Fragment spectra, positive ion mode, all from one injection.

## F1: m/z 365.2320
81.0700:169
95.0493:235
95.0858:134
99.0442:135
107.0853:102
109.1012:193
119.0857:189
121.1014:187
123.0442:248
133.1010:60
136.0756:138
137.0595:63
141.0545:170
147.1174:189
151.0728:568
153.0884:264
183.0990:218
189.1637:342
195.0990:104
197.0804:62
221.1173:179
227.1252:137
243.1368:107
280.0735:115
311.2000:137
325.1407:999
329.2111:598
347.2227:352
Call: Likely formula C21H32O5 ([M+H]+, ion C21H33O5+). RT = 1.1 min.
Assigned peaks: 81.0700 = C6H9+; 95.0493 = C6H7O+; 95.0858 = C7H11+; 99.0442 = C5H7O2+; 107.0853 = C8H11+; 109.1012 = C8H13+; 119.0857 = C9H11+; 123.0442 = C7H7O2+; 133.1010 = C10H13+; 137.0595 = C8H9O2+; 141.0545 = C7H9O3+; 147.1174 = C11H15+; 189.1637 = C14H21+; 197.0804 = C10H13O4+; 221.1173 = C13H17O3+; 311.2000 = C21H27O2+ (loss of 3 H2O); 329.2111 = C21H29O3+ (loss of 2 H2O); 347.2227 = C21H31O4+ (loss of H2O)

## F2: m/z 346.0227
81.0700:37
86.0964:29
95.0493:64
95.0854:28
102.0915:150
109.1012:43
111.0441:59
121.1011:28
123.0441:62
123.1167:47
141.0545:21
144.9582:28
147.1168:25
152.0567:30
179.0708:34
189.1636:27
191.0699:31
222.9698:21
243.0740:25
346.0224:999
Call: Small ions: 141.0545 C7H9O3+, 123.1167 C9H15+, 123.0441 C7H7O2+, 111.0441 C6H7O2+, 109.1012 C8H13+, 102.0915 C5H12NO+, 95.0854 C7H11+, 95.0493 C6H7O+, 86.0964 C5H12N+, 81.0700 C6H9+. Formula: undetermined. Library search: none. RT = 1.1 min

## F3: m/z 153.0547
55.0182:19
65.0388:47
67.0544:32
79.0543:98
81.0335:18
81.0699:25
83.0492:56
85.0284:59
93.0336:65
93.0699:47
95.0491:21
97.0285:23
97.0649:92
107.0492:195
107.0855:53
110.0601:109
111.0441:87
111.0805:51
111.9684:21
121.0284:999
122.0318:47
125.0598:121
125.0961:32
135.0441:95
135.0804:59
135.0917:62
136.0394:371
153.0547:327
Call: Likely formula C8H8O3 ([M+H]+, ion C8H9O3+). RT = 1.1 min.
Assigned peaks: 65.0388 = C5H5+ (loss of C3H4O3); 79.0543 = C6H7+ (loss of C2H2O3); 83.0492 = C5H7O+ (loss of C3H2O2); 85.0284 = C4H5O2+ (loss of C4H4O); 93.0336 = C6H5O+ (loss of C2H4O2); 97.0649 = C6H9O+ (loss of C2O2); 107.0492 = C7H7O+ (loss of CH2O2); 111.0441 = C6H7O2+ (loss of C2H2O); 121.0284 = C7H5O2+ (loss of CH4O); 125.0598 = C7H9O2+ (loss of CO); 135.0441 = C8H7O2+ (loss of H2O); 153.0547 = C8H9O3+ precursor

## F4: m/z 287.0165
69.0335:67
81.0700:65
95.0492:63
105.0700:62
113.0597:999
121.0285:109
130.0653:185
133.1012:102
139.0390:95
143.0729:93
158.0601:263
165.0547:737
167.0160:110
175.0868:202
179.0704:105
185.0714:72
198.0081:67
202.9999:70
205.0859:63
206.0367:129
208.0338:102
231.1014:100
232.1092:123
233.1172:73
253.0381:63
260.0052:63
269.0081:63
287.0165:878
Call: Small ions: 81.0700 C6H9+, 69.0335 C4H5O+. Formula: undetermined. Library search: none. RT = 1.2 min

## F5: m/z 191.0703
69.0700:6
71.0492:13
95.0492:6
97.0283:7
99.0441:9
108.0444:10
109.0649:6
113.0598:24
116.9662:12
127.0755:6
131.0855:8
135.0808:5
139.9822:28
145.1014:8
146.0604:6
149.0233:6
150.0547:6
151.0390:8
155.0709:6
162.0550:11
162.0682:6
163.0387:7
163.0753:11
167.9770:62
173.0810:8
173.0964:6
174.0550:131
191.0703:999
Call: Ion formula probably C11H11O3+. This scan alone may not settle the call. RT = 1.2 min

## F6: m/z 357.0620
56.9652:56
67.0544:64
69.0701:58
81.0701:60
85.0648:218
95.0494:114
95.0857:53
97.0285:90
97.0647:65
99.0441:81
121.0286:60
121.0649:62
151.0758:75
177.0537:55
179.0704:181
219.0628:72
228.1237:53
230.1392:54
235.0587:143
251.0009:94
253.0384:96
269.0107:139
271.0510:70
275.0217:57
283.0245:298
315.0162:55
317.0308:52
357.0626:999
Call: Losses from the precursor: C3H6 to 315.0162. Small ions: 151.0758 C9H11O2+, 121.0649 C8H9O+, 99.0441 C5H7O2+, 97.0647 C6H9O+, 97.0285 C5H5O2+, 95.0857 C7H11+, 95.0494 C6H7O+, 85.0648 C5H9O+, 81.0701 C6H9+, 69.0701 C5H9+, 67.0544 C5H7+. Formula: undetermined. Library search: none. RT = 1.2 min

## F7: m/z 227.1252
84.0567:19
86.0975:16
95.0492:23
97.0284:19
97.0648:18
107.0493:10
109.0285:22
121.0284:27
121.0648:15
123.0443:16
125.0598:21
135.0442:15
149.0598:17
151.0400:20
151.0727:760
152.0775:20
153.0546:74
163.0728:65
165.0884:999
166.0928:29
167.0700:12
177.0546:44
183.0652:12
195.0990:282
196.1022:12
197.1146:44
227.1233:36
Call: Losses from the precursor: CH4O to 195.0990. Small ions: 153.0546 C8H9O3+. Tentative formulas, best first: C10H20NaO4+ (score 0.09, explains 77%). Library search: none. RT = 1.2 min

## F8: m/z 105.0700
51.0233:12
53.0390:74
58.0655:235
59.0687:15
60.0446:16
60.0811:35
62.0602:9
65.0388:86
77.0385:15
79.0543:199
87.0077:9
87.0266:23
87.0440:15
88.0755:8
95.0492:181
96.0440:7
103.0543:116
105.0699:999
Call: Composition C8H9+; not identified further. RT = 1.2 min

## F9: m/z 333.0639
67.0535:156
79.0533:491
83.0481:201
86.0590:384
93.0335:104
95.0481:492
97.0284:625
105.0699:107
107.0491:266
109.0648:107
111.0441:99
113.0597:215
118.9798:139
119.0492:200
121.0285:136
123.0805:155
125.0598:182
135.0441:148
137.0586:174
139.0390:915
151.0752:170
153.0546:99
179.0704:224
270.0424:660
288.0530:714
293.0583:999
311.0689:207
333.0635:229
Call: Small ions: 153.0546 C8H9O3+, 139.0390 C7H7O3+, 125.0598 C7H9O2+, 123.0805 C8H11O+, 113.0597 C6H9O2+, 111.0441 C6H7O2+, 109.0648 C7H9O+, 107.0491 C7H7O+, 105.0699 C8H9+, 97.0284 C5H5O2+, 93.0335 C6H5O+. Formula: undetermined. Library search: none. RT = 1.2 min

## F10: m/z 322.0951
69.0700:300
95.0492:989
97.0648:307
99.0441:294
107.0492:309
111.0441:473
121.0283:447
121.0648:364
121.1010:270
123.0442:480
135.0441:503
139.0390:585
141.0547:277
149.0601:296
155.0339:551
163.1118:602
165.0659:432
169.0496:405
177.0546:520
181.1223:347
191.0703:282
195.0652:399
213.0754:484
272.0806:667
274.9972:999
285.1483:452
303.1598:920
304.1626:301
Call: Small ions: 169.0496 C8H9O4+, 163.1118 C11H15O+, 155.0339 C7H7O4+, 141.0547 C7H9O3+, 139.0390 C7H7O3+, 123.0442 C7H7O2+, 121.0648 C8H9O+, 111.0441 C6H7O2+, 107.0492 C7H7O+, 99.0441 C5H7O2+, 97.0648 C6H9O+, 95.0492 C6H7O+, 69.0700 C5H9+. Formula: undetermined. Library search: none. RT = 1.2 min

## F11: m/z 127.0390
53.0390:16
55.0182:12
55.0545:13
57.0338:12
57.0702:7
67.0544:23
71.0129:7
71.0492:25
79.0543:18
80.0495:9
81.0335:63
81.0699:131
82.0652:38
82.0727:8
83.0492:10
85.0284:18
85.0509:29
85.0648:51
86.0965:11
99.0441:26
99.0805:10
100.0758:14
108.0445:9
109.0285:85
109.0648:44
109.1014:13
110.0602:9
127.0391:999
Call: Composition C6H7O3+; not identified further. RT = 1.2 min

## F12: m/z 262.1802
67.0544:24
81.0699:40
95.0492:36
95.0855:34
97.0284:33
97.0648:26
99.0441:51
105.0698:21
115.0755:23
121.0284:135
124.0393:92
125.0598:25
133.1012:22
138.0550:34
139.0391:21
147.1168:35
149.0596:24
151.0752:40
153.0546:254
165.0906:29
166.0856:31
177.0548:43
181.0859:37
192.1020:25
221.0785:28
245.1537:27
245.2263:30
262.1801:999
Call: Ion formula probably C16H24NO2+. RT = 1.3 min.
Assigned peaks: 67.0544 = C5H7+; 81.0699 = C6H9+; 95.0492 = C6H7O+; 95.0855 = C7H11+; 97.0284 = C5H5O2+; 97.0648 = C6H9O+; 99.0441 = C5H7O2+; 105.0698 = C8H9+; 115.0755 = C6H11O2+; 121.0284 = C7H5O2+; 124.0393 = C6H6NO2+; 125.0598 = C7H9O2+; 133.1012 = C10H13+; 138.0550 = C7H8NO2+; 147.1168 = C11H15+; 149.0596 = C9H9O2+; 151.0752 = C9H11O2+; 165.0906 = C10H13O2+ (loss of C6H11N); 166.0856 = C9H12NO2+ (loss of C7H12); 192.1020 = C11H14NO2+ (loss of C5H10); 245.1537 = C16H21O2+ (loss of NH3); 262.1801 = C16H24NO2+ precursor

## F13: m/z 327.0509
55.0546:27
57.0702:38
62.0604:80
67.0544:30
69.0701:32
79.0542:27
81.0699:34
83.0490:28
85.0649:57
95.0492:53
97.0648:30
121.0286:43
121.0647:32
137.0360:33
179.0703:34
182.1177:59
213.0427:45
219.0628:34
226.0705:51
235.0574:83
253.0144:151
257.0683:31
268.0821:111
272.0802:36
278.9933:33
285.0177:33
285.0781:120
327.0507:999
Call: Small ions: 121.0647 C8H9O+, 97.0648 C6H9O+, 95.0492 C6H7O+, 85.0649 C5H9O+, 83.0490 C5H7O+, 81.0699 C6H9+, 79.0542 C6H7+, 69.0701 C5H9+, 67.0544 C5H7+, 62.0604 C2H8NO+, 57.0702 C4H9+, 55.0546 C4H7+. Formula: undetermined. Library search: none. RT = 1.3 min

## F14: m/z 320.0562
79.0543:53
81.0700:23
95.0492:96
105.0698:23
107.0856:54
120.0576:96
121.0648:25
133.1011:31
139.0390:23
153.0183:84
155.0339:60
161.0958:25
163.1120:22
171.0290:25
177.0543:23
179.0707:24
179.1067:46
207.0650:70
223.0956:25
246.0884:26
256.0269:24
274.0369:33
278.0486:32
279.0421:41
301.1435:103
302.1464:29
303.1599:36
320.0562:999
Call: Likely formula C13H15NO5S ([M+Na]+, ion C13H15NNaO5S+). This ion alone may not settle the call. RT = 1.3 min.
Assigned peaks: 79.0543 = C6H7+; 81.0700 = C6H9+; 95.0492 = C6H7O+; 105.0698 = C8H9+; 107.0856 = C8H11+; 120.0576 = C8H8O+•; 121.0648 = C8H9O+; 133.1011 = C10H13+; 139.0390 = C7H7O3+; 153.0183 = C7H5O4+; 155.0339 = C7H7O4+; 161.0958 = C11H13O+; 163.1120 = C11H15O+; 171.0290 = C7H7O5+; 177.0543 = C10H9O3+; 179.0707 = C10H11O3+; 179.1067 = C11H15O2+; 207.0650 = C11H11O4+; 223.0956 = C12H15O4+ (loss of CNNaOS); 256.0269 = C10H10NO5S+ (loss of C3H5Na); 278.0486 = C13H12NO4S+ (loss of H3NaO); 320.0562 = C13H15NNaO5S+ precursor

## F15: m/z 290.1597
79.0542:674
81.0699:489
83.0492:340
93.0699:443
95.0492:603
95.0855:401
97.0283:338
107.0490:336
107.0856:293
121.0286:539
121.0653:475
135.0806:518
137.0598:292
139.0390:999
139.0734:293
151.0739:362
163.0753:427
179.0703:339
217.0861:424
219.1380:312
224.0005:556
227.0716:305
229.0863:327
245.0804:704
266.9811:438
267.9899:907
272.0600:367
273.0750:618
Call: Likely formula C13H20O6 ([M+NH4]+, ion C13H24NO6+). This scan alone may not settle the call. RT = 1.3 min.
Assigned peaks: 79.0542 = C6H7+; 81.0699 = C6H9+; 83.0492 = C5H7O+; 93.0699 = C7H9+; 95.0492 = C6H7O+; 95.0855 = C7H11+; 97.0283 = C5H5O2+; 107.0490 = C7H7O+; 107.0856 = C8H11+; 121.0286 = C7H5O2+; 121.0653 = C8H9O+; 135.0806 = C9H11O+; 137.0598 = C8H9O2+; 139.0390 = C7H7O3+; 163.0753 = C10H11O2+; 179.0703 = C10H11O3+

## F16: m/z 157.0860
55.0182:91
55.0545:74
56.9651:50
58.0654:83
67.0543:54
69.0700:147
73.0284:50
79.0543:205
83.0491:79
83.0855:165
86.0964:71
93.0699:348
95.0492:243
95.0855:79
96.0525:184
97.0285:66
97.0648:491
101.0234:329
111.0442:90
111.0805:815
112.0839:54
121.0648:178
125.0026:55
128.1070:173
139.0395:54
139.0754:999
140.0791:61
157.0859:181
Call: Likely formula C8H12O3 ([M+H]+, ion C8H13O3+). RT = 1.3 min.
Assigned peaks: 55.0182 = C3H3O+; 55.0545 = C4H7+; 67.0543 = C5H7+ (loss of C3H6O3); 69.0700 = C5H9+ (loss of C3H4O3); 73.0284 = C3H5O2+ (loss of C5H8O); 79.0543 = C6H7+ (loss of C2H6O3); 83.0491 = C5H7O+ (loss of C3H6O2); 83.0855 = C6H11+ (loss of C2H2O3); 93.0699 = C7H9+ (loss of CH2O2 + H2O); 95.0492 = C6H7O+ (loss of C2H6O2); 95.0855 = C7H11+ (loss of CH2O3); 97.0285 = C5H5O2+ (loss of C3H8O); 97.0648 = C6H9O+ (loss of C2H4O2); 101.0234 = C4H5O3+ (loss of C4H8); 111.0442 = C6H7O2+ (loss of C2H6O); 111.0805 = C7H11O+ (loss of CH2O2); 121.0648 = C8H9O+ (loss of 2 H2O); 139.0754 = C8H11O2+ (loss of H2O); 157.0859 = C8H13O3+ precursor

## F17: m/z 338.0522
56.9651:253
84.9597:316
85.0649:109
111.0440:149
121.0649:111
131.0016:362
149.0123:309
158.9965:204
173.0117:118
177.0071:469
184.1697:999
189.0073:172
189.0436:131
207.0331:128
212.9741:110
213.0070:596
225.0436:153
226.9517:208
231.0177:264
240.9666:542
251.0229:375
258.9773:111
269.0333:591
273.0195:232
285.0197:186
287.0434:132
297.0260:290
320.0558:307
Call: Small ions: 121.0649 C8H9O+, 111.0440 C6H7O2+, 85.0649 C5H9O+. Formula: undetermined. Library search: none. RT = 1.3 min

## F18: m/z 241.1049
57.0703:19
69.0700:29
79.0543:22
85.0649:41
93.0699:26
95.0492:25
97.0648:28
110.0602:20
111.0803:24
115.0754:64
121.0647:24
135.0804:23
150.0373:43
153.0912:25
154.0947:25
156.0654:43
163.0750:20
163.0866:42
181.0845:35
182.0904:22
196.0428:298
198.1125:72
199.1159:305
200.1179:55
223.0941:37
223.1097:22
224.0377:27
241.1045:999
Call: Composition C10H18NaO5+; not identified further. This scan alone may not settle the call. RT = 1.3 min

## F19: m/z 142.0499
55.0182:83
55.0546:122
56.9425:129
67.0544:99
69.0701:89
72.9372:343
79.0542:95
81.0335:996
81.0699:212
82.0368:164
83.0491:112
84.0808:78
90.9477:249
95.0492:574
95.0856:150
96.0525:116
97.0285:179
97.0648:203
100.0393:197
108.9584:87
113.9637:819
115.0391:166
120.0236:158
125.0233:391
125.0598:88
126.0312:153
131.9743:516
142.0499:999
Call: Composition C6H8NO3+; not identified further. This scan alone may not settle the call. RT = 1.3 min

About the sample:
Organism or sample type: Alternaria
Acquired on: Q Exactive
Preparation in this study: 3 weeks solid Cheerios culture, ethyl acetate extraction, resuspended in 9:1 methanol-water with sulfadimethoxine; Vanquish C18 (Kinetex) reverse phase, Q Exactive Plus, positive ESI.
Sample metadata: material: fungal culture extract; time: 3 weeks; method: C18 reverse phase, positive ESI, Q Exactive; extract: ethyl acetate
Dataset: Chemical and Genetic Fungal Diversity
